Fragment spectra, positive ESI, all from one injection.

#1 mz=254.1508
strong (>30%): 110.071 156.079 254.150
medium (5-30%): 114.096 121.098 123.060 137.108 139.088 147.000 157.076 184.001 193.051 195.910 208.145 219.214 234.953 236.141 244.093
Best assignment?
Precursor loses H2O to 236.141, CH2O2 to 208.145. Likely 2-(hexanoylamino)-3-(1H-imidazol-5-yl)propanoic acid, CCCCCC(=O)NC(Cc1cnc[nH]1)C(=O)O or a close isomer (C12H19N3O3, [M+H]+). Likely class: Carboxylic acids and derivatives. RT 80 s.
Ranked candidates for C12H19N3O3 [M+H]+: 2-(hexanoylamino)-3-(1H-imidazol-5-yl)propanoic acid, CCCCCC(=O)NC(Cc1cnc[nH]1)C(=O)O (0.15) | CC(C)CCC(=O)NC(Cc1cnc[nH]1)C(=O)O (in silico) (0.10) | CC(C)C(C)C(=O)NC(Cc1cnc[nH]1)C(=O)O (0.05) | CC(C)(C)CC(=O)NC(Cc1cnc[nH]1)C(=O)O (0.04) | something else (0.66)

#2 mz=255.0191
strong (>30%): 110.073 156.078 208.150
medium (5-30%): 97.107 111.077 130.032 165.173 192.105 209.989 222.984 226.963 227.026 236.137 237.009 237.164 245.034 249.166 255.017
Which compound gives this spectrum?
Precursor loses H2O to 237.009, CO to 227.026. RT 82 s.

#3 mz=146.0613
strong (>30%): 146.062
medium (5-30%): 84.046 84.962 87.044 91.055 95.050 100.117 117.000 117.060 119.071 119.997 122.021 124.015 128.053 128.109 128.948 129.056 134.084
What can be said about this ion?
Tentative composition C9H8NO+. A better scan would help confirm this. RT 44 s.

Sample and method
Source: Homo sapiens
Instrument: impact
Method: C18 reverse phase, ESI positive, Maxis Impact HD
Time: day 24
Material: feces
Extract: ethanol-water (9:1)
Clinical group: healthy
Title: Malawi Legume Study
Accession: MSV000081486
